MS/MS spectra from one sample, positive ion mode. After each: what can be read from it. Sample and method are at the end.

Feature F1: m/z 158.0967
91.0548 10 C7H7+
115.0553 10 C9H7+
116.0623 8
117.0580 14 C8H7N+•
128.0545 6
130.0664 10 C9H8N+
142.0613 9
143.0733 100 C10H9N+•
156.0783 7
158.0975 14 precursor
What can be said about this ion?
Ion C11H12N+, likely [M+H]+ of C11H11N; structure open. Estimated probability 0.78. Retention 2.7 min.

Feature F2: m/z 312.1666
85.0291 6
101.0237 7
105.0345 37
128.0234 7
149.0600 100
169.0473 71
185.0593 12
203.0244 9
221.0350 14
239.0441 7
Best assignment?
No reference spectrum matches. No confident formula. Low-mass fragments fit 101.0237 C4H5O3+, 85.0291 C4H5O2+. Retention 1.7 min.

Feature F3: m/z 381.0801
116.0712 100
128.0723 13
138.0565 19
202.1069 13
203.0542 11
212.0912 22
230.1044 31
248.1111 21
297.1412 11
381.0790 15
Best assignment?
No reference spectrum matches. No confident formula. Low-mass fragments fit 116.0712 C5H10NO2+. Retention 0.3 min.

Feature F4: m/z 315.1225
105.0342 30 C7H5O+
116.0717 7
149.0607 100 C9H9O2+
150.0633 12
163.0396 7 C9H7O3+
What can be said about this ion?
Ion C18H19O5+, likely [M+H]+ of C18H18O5; structure open. A better scan would help confirm this. Estimated probability 0.83. Retention 0.7 min.
Structure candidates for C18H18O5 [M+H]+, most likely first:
Diethylene glycol dibenzoate, O=C(OCCOCCOC(=O)c1ccccc1)c1ccccc1, p=0.20
CCOc1cc(C(=O)C=Cc2ccc(O)c(O)c2)ccc1OC, p=0.03
other, p=0.77

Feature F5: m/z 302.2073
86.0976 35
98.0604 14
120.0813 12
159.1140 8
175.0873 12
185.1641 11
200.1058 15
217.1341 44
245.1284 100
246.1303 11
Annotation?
Tentative composition C14H28N3O4+. Retention 0.9 min.

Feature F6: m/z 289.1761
84.0457 27 C4H6NO+
86.0974 51 C5H12N+
102.0555 25 C4H8NO2+
123.0444 53 C7H7O2+
139.0395 73 C7H7O3+
147.0465 19
158.0826 100 C7H12NO3+
161.0602 14 C10H9O2+
176.0925 35 C7H14NO4+
215.0724 15
What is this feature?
Ion C13H25N2O5+, likely [M+H]+ of C13H24N2O5; structure open. A better scan would help confirm this. Estimated probability 0.92. Retention 3.1 min.
Structure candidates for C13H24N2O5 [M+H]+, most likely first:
CCOC(=O)C(CCC(=O)O)NC(=O)C(N)C(C)CC (in silico), p=0.11
other, p=0.89

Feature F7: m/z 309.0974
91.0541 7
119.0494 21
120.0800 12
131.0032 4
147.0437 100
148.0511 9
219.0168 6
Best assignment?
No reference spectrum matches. No confident formula. Losses from the precursor: C6H10O5 to 147.0437. Low-mass fragments fit 91.0541 C7H7+. Retention 3.0 min.

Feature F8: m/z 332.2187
86.0987 7
105.0338 22 C7H5O+
149.0598 100 C9H9O2+
150.0633 11
185.1654 7 C10H21N2O+
298.1308 4
Identity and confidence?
Tentative composition C15H30N3O5+. A better scan would help confirm this. Estimated probability 0.73. Retention 0.8 min.

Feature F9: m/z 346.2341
86.0977 25
101.0721 15 C4H9N2O+
123.0433 12 C5H5N3O+•
141.0670 11 C6H9N2O2+
142.1242 17
143.1194 11 C7H15N2O+
147.0434 10
151.0373 9
187.1456 100 C9H19N2O2+
191.0362 8
What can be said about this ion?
Tentative composition C16H32N3O5+. Estimated probability 0.53. Retention 3.4 min.
Structure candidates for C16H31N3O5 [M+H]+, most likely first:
Thr-Ile-Ile, CCC(C)C(NC(=O)C(NC(=O)C(N)C(C)O)C(C)CC)C(=O)O, p=0.20
Thr-Leu-Leu, CC(C)CC(NC(=O)C(CC(C)C)NC(=O)C(N)C(C)O)C(=O)O, p=0.08
Thr-Leu-Ile, CCC(C)C(NC(=O)C(CC(C)C)NC(=O)C(N)C(C)O)C(=O)O, p=0.08
Thr-Ile-Leu, CCC(C)C(NC(=O)C(N)C(C)O)C(=O)NC(CC(C)C)C(=O)O, p=0.06
other, p=0.58

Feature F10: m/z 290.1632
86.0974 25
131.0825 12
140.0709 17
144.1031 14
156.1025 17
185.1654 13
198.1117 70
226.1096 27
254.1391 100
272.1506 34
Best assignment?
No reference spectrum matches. No confident formula. Low-mass fragments fit 156.1025 C8H14NO2+, 140.0709 C7H10NO2+, 131.0825 C5H11N2O2+, 86.0974 C5H12N+. Often a marker: 86.0974 (leucine or isoleucine immonium); isomers are possible. Retention 0.7 min.

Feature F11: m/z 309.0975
91.0558 9
119.0511 24
120.0817 6
147.0436 100 C9H7O2+
148.0495 5
149.0152 14
Best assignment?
Ion C15H17O7+, likely [M+H-H2O]+ of C15H18O8; structure open. A better scan would help confirm this. Estimated probability 0.74. Retention 2.5 min.

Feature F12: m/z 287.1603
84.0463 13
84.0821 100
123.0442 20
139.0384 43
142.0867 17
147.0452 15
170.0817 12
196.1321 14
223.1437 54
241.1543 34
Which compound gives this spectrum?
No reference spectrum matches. No confident formula. Losses from the precursor: CH2O2 to 241.1543, CH2O2 + H2O to 223.1437. Low-mass fragments fit 170.0817 C8H12NO3+, 142.0867 C7H12NO2+. Retention 1.3 min.

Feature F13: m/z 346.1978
72.0829 20
84.0438 8 C4H6NO+
86.0976 100 C5H12N+
120.0810 8 C8H10N+
132.1029 8 C6H14NO2+
150.0923 8 C9H12NO+
185.0441 17 C6H7N3O4+•
185.1655 51 C10H21N2O+
186.1122 32 C9H16NO3+
233.1161 14 C12H15N3O2+•
What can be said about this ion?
Tentatively Leu-Asp-Val, CC(C)CC(N)C(=O)NC(CC(=O)O)C(=O)NC(C(=O)O)C(C)C or a related isomer (C15H27N3O6, [M+H]+). Estimated probability 0.51. Retention 0.6 min.

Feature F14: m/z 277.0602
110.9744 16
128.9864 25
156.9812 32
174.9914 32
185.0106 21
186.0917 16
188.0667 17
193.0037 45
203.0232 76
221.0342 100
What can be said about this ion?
Likely metal adduct ion. Estimated probability 0.82. Retention 1.5 min.

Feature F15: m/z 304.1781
86.0980 23
98.0613 12 C5H8NO+
120.0805 11 C8H10N+
159.1125 10 C7H15N2O2+
175.0882 12
200.1066 14 C11H12N4+•
217.1330 51 C11H15N5+•
245.1287 100 C14H17N2O2+
246.1323 14
304.1769 21 precursor
What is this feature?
[M+H]+ of C15H21N5O2; probably N=C(N)NCCCC1NC(=O)C(Cc2ccccc2)NC1=O or a near isomer. Likely class: Carboxylic acids and derivatives. Estimated probability 0.73. Retention 0.9 min.
Structure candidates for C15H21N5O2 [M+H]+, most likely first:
N=C(N)NCCCC1NC(=O)C(Cc2ccccc2)NC1=O, p=0.73
other, p=0.27

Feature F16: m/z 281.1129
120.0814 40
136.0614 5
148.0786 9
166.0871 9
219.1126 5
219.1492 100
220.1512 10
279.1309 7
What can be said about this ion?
Tentative composition C13H17N2O5+. A better scan would help confirm this. Some main peaks are unassigned, so the spectrum may be mixed. Retention 1.0 min.

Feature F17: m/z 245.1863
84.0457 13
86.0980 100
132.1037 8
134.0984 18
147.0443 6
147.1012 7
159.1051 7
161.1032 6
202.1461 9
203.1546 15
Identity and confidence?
Tentative composition C12H25N2O3+. Some main peaks are unassigned, so the spectrum may be mixed. Retention 3.0 min.

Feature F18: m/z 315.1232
105.0339 39 C7H5O+ benzoyl
149.0114 6
149.0601 100 C9H9O2+
150.0641 11
159.1150 7
165.0532 6
Annotation?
[M+H]+ of C18H18O5, probably Diethylene glycol dibenzoate, O=C(OCCOCCOC(=O)c1ccccc1)c1ccccc1. A better scan would help confirm this. Estimated probability 0.77. Retention 2.3 min.
Structure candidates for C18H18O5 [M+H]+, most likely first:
Diethylene glycol dibenzoate, O=C(OCCOCCOC(=O)c1ccccc1)c1ccccc1, p=0.77
other, p=0.23

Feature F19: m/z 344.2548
86.0976 100 C5H12N+
105.0349 21
144.1015 22 C7H14NO2+
163.0761 34 C10H11O2+
199.1820 44 C11H23N2O+
229.1518 11
231.1712 12 C11H23N2O3+
263.0609 10
301.0722 10
329.0638 9
Annotation?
Ion C17H34N3O4+, likely [M+H]+ of C17H33N3O4; structure open. A better scan would help confirm this. Estimated probability 0.75. Retention 3.5 min.
Structure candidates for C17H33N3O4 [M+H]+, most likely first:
Leu-Leu-Val, CC(C)CC(N)C(=O)NC(CC(C)C)C(=O)NC(C(=O)O)C(C)C, p=0.09
Leu-Val-Ile, CCC(C)C(NC(=O)C(NC(=O)C(N)CC(C)C)C(C)C)C(=O)O, p=0.04
other, p=0.87

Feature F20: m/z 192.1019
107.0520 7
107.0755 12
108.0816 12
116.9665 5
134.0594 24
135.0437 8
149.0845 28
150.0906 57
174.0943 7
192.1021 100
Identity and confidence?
Tentative composition C11H14NO2+. This spectrum alone may not be enough to confirm it. Retention 2.8 min.

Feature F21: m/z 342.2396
70.0670 6
86.0972 100 C5H12N+
87.1021 9
105.0330 29 C7H5O+
116.0708 59 C5H10NO2+
163.0763 38 C10H11O2+
191.0814 7
199.1813 68 C11H23N2O+
227.1756 6 C12H23N2O2+
229.1570 13
What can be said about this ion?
Tentatively Ile-Ile-Pro, CCC(C)C(N)C(=O)NC(C(=O)N1CCCC1C(=O)O)C(C)CC or a related isomer (C17H31N3O4, [M+H]+). Estimated probability 0.52. Retention 3.2 min.
Structure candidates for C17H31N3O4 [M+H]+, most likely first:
Ile-Ile-Pro, CCC(C)C(N)C(=O)NC(C(=O)N1CCCC1C(=O)O)C(C)CC, p=0.24
Ile-Leu-Pro, CCC(C)C(N)C(=O)NC(CC(C)C)C(=O)N1CCCC1C(=O)O, p=0.08
Leu-Ile-Pro, CCC(C)C(NC(=O)C(N)CC(C)C)C(=O)N1CCCC1C(=O)O, p=0.05
Leu-Leu-Pro, CC(C)CC(N)C(=O)NC(CC(C)C)C(=O)N1CCCC1C(=O)O, p=0.05
other, p=0.58

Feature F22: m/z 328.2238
86.0987 6
91.0550 6 C7H7+
105.0343 6 C7H5O+
116.0712 6 C5H10NO2+
119.0494 20 C8H7O+
147.0446 100 C9H7O2+
148.0473 16
149.0609 16 C9H9O2+
183.1507 7 C10H19N2O+
185.1664 7 C10H21N2O+
Best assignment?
Tentatively Ile-Val-Pro, CCC(C)C(N)C(=O)NC(C(=O)N1CCCC1C(=O)O)C(C)C or a related isomer (C16H29N3O4, [M+H]+). Estimated probability 0.51. Retention 2.9 min.

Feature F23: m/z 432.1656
123.0441 15 C7H7O2+
147.0436 9 C9H7O2+
153.0570 5
165.0552 100 C9H9O3+
166.0578 8
181.0514 5
191.0700 6 C11H11O3+
207.0658 10 C11H11O4+
317.1028 58 C17H17O6+
318.1063 13
Annotation?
Tentative composition C22H26NO8+. Estimated probability 0.81. Retention 3.3 min.

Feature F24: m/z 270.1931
98.0606 16 C5H8NO+
116.0715 12 C5H10NO2+
131.0026 10
141.1021 8 C7H13N2O+
153.0551 70
166.1221 12 C8H14N4+•
183.1498 48 C10H19N2O+
211.1449 100 C11H19N2O2+
212.1469 13
270.1926 28 precursor
Which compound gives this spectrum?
Tentatively cyclo(L-Leu-Arg), CC(C)CC1NC(=O)C(CCCNC(=N)N)NC1=O or a related isomer (C12H23N5O2, [M+H]+). Estimated probability 0.57. Retention 0.8 min.
Structure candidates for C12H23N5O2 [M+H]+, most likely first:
cyclo(L-Leu-Arg), CC(C)CC1NC(=O)C(CCCNC(=N)N)NC1=O, p=0.57
CCC(C)C1NC(=O)C(CCCNC(=N)N)NC1=O (in silico), p=0.05
other, p=0.38

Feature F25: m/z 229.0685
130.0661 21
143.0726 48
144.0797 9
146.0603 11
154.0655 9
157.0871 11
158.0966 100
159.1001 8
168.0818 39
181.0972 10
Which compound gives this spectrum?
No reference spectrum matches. No confident formula. Low-mass fragments fit 157.0871 C8H13O3+. Retention 2.6 min.

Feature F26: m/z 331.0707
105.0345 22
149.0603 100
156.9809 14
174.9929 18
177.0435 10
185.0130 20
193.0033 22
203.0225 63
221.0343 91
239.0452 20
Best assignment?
Reads as calcium adduct ion (CaC12H19O8+). Estimated probability 0.59. Retention 1.5 min.

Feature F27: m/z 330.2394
72.0816 12 C4H10N+
86.0971 33 C5H12N+
105.0344 27 C7H5O+
136.0773 12
139.0381 7
143.1171 9
149.0600 100 C9H9O2+
183.1113 20
185.1632 26
229.1558 13 C11H21N2O3+
Best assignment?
Ion C16H32N3O4+, likely [M+H]+ of C16H31N3O4; structure open. A better scan would help confirm this. Estimated probability 0.90. Retention 3.1 min.
Structure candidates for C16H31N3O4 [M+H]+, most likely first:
Leu-Val-Val, CC(C)CC(N)C(=O)NC(C(=O)NC(C(=O)O)C(C)C)C(C)C, p=0.10
Ile-Val-Val, CCC(C)C(N)C(=O)NC(C(=O)NC(C(=O)O)C(C)C)C(C)C, p=0.05
Val-Ile-Val, CCC(C)C(NC(=O)C(N)C(C)C)C(=O)NC(C(=O)O)C(C)C, p=0.04
Val-Leu-Val, CC(C)CC(NC(=O)C(N)C(C)C)C(=O)NC(C(=O)O)C(C)C, p=0.03
other, p=0.78

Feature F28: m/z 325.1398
147.0907 8
173.0727 7
175.0870 11 C10H11N2O+
191.0822 100 C10H11N2O2+
192.0853 10
307.1277 9
Which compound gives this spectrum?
Tentative composition C15H21N2O6+. This spectrum alone may not be enough to confirm it. Estimated probability 0.56. Retention 3.2 min.
Structure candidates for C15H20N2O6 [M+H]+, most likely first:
Quinoxalinedione + 2Methyl +, Cc1cc2[nH]c(=O)c(=O)n(CC(O)C(O)C(O)CO)c2cc1C, p=0.40
other, p=0.60

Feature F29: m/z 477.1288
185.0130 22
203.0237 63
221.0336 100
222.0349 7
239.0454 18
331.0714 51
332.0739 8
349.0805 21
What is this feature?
Likely metal adduct ion. Estimated probability 0.73. Retention 1.5 min.

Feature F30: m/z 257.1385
105.0714 37
122.0383 5
133.0655 37 C9H9O+
137.0599 100 C8H9O2+
138.0634 8
147.0454 15
148.0474 5
153.0210 10
165.0884 10
181.0981 10
Annotation?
Ion C13H21O5+, likely [M+H]+ of C13H20O5; structure open. A better scan would help confirm this. Estimated probability 0.92. Retention 3.2 min.
Structure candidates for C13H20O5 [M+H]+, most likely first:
2-[4-(3-Hydroxypropyl)-2-methoxyphenoxy]-1,3-propanediol, COc1cc(CCCO)ccc1OC(CO)CO, p=0.45
other, p=0.55

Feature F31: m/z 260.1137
84.0819 100 C5H10N+
128.0715 37 C6H10NO2+
130.0502 42 C5H8NO3+
170.0820 30 C8H12NO3+
195.1136 67
198.1128 51 C10H16NO3+
213.1240 62
216.1235 30 C10H18NO4+
226.1080 33
244.1191 29
What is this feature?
Tentative composition C11H18NO6+. Estimated probability 0.70. Retention 0.4 min.

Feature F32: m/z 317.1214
86.0980 6
105.0349 22
149.0605 66 C9H9O2+
150.0654 6
151.0186 5
169.0479 100 C6H10NaO4+
170.0508 6
317.1232 5 precursor
What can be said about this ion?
Tentative composition C12H22NaO8+. This spectrum alone may not be enough to confirm it. Estimated probability 0.75. Retention 1.6 min.

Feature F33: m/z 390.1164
149.0968 6 C10H13O+
182.0585 9 C10H9NNaO+
185.0435 7 C6H10NaO5+
216.0887 11
228.0629 100 C11H11NNaO3+
229.0656 13
240.0898 6
258.0469 6
304.0487 8
390.1161 85 precursor
Which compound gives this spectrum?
Ion C17H21NNaO8+, likely [M+Na]+ of C17H21NO8; structure open. Likely class: Indoles and derivatives. Estimated probability 0.87. Retention 3.3 min.
Structure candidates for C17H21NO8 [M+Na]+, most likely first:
O=C(O)C(Cc1c[nH]c2ccccc12)OC1OC(CO)C(O)C(O)C1O (in silico), p=0.15
other, p=0.85

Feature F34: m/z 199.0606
95.0506 9
97.0298 7
105.0450 19
111.0455 4
125.0232 60 C6H5O3+
126.0313 7
140.0477 100 C7H8O3+•
141.0509 6
154.0630 4
181.0482 5
Best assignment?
[M+H]+ of C9H10O5; best candidate, uncertain: Syringic acid, COc1cc(C(=O)O)cc(OC)c1O. Estimated probability 0.57. Retention 2.7 min.
Structure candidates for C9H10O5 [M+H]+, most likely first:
Syringic acid, COc1cc(C(=O)O)cc(OC)c1O, p=0.57
other, p=0.43

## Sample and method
Source given for the study: food fermentation metagenome
Mass spectrometer: maXis
Preparation in this study: Ethanol extraction of fermented liquids; C18 reversed-phase UHPLC, Bruker maXis Impact, positive polarity LC-MS/MS.
Run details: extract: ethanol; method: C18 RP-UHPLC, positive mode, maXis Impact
Title: GFOP - Food - Plate3 fermentedLQ
